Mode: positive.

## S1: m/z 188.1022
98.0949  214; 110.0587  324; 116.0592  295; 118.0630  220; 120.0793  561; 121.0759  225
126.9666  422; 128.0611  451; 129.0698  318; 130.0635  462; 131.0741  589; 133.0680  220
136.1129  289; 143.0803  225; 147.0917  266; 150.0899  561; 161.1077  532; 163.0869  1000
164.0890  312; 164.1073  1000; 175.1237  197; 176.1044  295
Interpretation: Precursor loses CH3NO to 143.0803. Low-mass fragments fit 98.0949 C6H12N+. No confident formula. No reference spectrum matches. tR 9.2 min.

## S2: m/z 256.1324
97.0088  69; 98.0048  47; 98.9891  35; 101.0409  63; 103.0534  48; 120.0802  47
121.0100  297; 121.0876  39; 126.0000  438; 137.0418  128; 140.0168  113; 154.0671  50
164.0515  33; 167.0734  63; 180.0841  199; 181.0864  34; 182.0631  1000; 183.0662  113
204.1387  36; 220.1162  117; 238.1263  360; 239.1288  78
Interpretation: Candidate ion formulas, none certain: C13H22NO2S+ (score 0.41, explains 91%). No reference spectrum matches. tR 9.8 min.

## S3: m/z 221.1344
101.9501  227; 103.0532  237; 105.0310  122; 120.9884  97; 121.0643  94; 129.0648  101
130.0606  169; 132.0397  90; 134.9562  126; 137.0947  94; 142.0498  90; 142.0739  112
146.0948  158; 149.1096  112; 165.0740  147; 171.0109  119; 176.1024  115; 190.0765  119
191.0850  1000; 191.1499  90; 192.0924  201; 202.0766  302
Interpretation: Precursor loses C4H8 to 165.0740. No confident formula. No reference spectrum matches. tR 9.3 min.

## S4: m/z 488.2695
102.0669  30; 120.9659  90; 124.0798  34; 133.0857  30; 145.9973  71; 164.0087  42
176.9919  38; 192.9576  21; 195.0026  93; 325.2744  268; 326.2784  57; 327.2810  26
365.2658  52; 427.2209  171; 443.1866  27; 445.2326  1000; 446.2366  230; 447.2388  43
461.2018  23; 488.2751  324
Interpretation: A weak lead: LPE 17:1, C22H44NO7P, [M+Na]+. (p = 0.50). tR 10.5 min.
Annotated peaks: 120.9659 = C2H2O4P+; 145.9973 = C2H6NNaO3P+; 325.2744 = C20H37O3+; 365.2658 = C20H38NaO4+; 427.2209 = C20H37NaO6P+ loss of C2H7NO; 445.2326 = C20H39NaO7P+ loss of C2H5N; 488.2751 = C22H44NNaO7P+ (precursor)

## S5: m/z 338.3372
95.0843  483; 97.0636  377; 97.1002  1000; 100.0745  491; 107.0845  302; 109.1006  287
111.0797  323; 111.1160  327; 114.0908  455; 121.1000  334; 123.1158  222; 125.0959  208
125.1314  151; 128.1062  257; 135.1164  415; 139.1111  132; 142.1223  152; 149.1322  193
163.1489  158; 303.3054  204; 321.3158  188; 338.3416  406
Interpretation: A weak lead: FA 22:1 amide, C22H43NO, [M+H]+. (p = 0.51). tR 14.5 min.
Annotated peaks: 95.0843 = C7H11+; 97.0636 = C6H9O+; 97.1002 = C7H13+; 100.0745 = C5H10NO+; 107.0845 = C8H11+; 109.1006 = C8H13+; 111.0797 = C7H11O+; 111.1160 = C8H15+; 114.0908 = C6H12NO+; 121.1000 = C9H13+; 123.1158 = C9H15+; 125.0959 = C8H13O+; 125.1314 = C9H17+; 128.1062 = C7H14NO+; 135.1164 = C10H15+; 139.1111 = C9H15O+; 142.1223 = C8H16NO+; 149.1322 = C11H17+; 163.1489 = C12H19+; 303.3054 = C22H39+ loss of H2O + NH3; 321.3158 = C22H41O+ loss of NH3; 338.3416 = C22H44NO+ (precursor)

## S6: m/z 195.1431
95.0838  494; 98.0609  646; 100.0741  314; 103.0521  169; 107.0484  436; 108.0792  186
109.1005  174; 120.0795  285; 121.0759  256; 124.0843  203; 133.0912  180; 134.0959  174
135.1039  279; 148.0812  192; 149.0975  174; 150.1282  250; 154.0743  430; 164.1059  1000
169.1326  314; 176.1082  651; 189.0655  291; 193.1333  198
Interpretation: No confident formula. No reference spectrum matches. tR 11.0 min.

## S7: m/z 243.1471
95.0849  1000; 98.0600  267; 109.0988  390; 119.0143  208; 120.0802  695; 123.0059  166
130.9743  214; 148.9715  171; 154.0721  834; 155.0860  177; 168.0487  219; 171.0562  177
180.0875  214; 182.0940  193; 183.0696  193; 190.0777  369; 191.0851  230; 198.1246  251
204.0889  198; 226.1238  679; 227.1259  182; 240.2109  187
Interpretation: Tentative composition C15H19N2O+. tR 8.8 min.

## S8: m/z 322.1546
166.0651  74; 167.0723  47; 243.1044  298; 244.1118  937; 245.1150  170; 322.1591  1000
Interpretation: Candidate ion formulas, none certain: C19H20N3O2+ (score 0.34, explains 96%). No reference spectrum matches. tR 10.5 min.

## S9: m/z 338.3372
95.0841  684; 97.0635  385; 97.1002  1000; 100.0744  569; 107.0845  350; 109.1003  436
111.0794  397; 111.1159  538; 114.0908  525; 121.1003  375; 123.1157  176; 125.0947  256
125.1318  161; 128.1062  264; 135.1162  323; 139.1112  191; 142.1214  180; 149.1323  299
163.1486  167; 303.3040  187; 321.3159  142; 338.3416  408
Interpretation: A weak lead: FA 22:1 amide, C22H43NO, [M+H]+. (p = 0.51). tR 14.5 min.
Annotated peaks: 95.0841 = C7H11+; 97.0635 = C6H9O+; 97.1002 = C7H13+; 100.0744 = C5H10NO+; 107.0845 = C8H11+; 109.1003 = C8H13+; 111.0794 = C7H11O+; 111.1159 = C8H15+; 114.0908 = C6H12NO+; 121.1003 = C9H13+; 123.1157 = C9H15+; 125.0947 = C8H13O+; 125.1318 = C9H17+; 128.1062 = C7H14NO+; 135.1162 = C10H15+; 139.1112 = C9H15O+; 142.1214 = C8H16NO+; 149.1323 = C11H17+; 163.1486 = C12H19+; 303.3040 = C22H39+ loss of H2O + NH3; 321.3159 = C22H41O+ loss of NH3; 338.3416 = C22H44NO+ (precursor)

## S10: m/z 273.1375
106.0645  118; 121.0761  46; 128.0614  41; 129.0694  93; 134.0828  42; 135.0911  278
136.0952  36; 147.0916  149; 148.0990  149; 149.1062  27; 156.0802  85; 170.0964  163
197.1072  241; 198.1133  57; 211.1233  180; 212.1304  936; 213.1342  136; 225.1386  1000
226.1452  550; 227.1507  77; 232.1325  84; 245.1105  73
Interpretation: Candidate ion formulas, none certain: C16H18FN2O+ (score 0.18, explains 86%). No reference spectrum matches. tR 9.1 min.

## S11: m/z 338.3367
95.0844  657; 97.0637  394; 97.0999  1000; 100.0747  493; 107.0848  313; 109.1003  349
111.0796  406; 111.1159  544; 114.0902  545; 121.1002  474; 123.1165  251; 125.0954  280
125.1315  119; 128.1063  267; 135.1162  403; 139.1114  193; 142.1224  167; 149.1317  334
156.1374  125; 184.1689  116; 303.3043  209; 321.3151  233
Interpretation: A weak lead: FA 22:1 amide, C22H43NO, [M+H]+. (p = 0.51). tR 14.5 min.
Annotated peaks: 95.0844 = C7H11+; 97.0637 = C6H9O+; 97.0999 = C7H13+; 100.0747 = C5H10NO+; 107.0848 = C8H11+; 109.1003 = C8H13+; 111.0796 = C7H11O+; 111.1159 = C8H15+; 114.0902 = C6H12NO+; 121.1002 = C9H13+; 123.1165 = C9H15+; 125.0954 = C8H13O+; 125.1315 = C9H17+; 128.1063 = C7H14NO+; 135.1162 = C10H15+; 139.1114 = C9H15O+; 142.1224 = C8H16NO+; 149.1317 = C11H17+; 156.1374 = C9H18NO+; 184.1689 = C11H22NO+; 303.3043 = C22H39+ loss of H2O + NH3; 321.3151 = C22H41O+ loss of NH3

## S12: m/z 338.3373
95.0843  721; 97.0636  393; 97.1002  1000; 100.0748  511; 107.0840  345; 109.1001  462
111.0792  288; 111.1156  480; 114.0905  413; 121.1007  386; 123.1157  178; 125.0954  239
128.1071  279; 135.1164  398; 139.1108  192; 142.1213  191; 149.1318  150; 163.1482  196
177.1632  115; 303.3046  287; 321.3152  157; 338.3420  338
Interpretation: A weak lead: FA 22:1 amide, C22H43NO, [M+H]+. (p = 0.51). tR 14.5 min.
Annotated peaks: 95.0843 = C7H11+; 97.0636 = C6H9O+; 97.1002 = C7H13+; 100.0748 = C5H10NO+; 107.0840 = C8H11+; 109.1001 = C8H13+; 111.0792 = C7H11O+; 111.1156 = C8H15+; 114.0905 = C6H12NO+; 121.1007 = C9H13+; 123.1157 = C9H15+; 125.0954 = C8H13O+; 128.1071 = C7H14NO+; 135.1164 = C10H15+; 139.1108 = C9H15O+; 142.1213 = C8H16NO+; 149.1318 = C11H17+; 163.1482 = C12H19+; 177.1632 = C13H21+; 303.3046 = C22H39+ loss of H2O + NH3; 321.3152 = C22H41O+ loss of NH3; 338.3420 = C22H44NO+ (precursor)

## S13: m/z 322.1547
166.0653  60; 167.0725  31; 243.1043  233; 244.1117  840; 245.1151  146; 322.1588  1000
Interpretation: Candidate ion formulas, none certain: C19H20N3O2+ (score 0.18, explains 96%); C16H24N3O2S+ (score 0.11, explains 100%). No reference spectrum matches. tR 10.5 min.

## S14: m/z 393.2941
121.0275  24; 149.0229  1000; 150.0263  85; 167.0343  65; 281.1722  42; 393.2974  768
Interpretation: Likely formula C22H42O4 ([M+Na]+, ion C22H42NaO4+). tR 14.5 min.

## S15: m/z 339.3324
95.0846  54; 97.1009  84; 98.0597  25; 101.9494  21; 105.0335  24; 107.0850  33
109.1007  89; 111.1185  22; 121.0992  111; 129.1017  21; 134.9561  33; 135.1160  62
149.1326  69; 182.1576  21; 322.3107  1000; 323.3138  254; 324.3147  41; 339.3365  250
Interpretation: Likely formula C21H42N2O ([M+H]+, ion C21H43N2O+). (p = 0.87). tR 9.9 min.
Annotated peaks: 95.0846 = C7H11+; 97.1009 = C7H13+; 109.1007 = C8H13+; 121.0992 = C9H13+; 135.1160 = C10H15+; 149.1326 = C11H17+; 322.3107 = C21H40NO+ loss of NH3; 339.3365 = C21H43N2O+ (precursor)

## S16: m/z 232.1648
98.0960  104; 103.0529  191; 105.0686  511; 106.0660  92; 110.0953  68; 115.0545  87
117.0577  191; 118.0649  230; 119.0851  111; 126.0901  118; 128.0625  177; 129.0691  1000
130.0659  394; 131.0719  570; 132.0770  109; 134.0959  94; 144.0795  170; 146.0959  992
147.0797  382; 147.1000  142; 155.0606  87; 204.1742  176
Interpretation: Likely formula C15H21NO ([M+H]+, ion C15H22NO+). (p = 0.83). tR 9.2 min.
Annotated peaks: 98.0960 = C6H12N+; 103.0529 = C8H7+; 105.0686 = C8H9+; 106.0660 = C7H8N+; 110.0953 = C7H12N+; 115.0545 = C9H7+; 118.0649 = C8H8N+; 119.0851 = C9H11+; 126.0901 = C7H12NO+; 130.0659 = C9H8N+; 134.0959 = C9H12N+ loss of C6H10O; 146.0959 = C10H12N+ loss of C5H10O; 147.0797 = C10H11O+ loss of C5H11N; 204.1742 = C14H22N+ loss of CO

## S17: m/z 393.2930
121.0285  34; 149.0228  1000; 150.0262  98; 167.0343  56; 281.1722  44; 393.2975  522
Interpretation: Likely formula C22H42O4 ([M+Na]+, ion C22H42NaO4+). tR 14.4 min.

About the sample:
Sample origin: Photorhabdus or Xenorhabdus
MS platform: impact
Preparation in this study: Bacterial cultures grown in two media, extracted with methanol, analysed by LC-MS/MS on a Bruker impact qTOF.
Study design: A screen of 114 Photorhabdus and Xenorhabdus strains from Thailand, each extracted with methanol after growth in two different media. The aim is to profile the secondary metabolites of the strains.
Method: Bruker impact qTOF LC-MS/MS
Material: bacterial culture extract
Extract: methanol
Title: PhotoXeno Thai screen
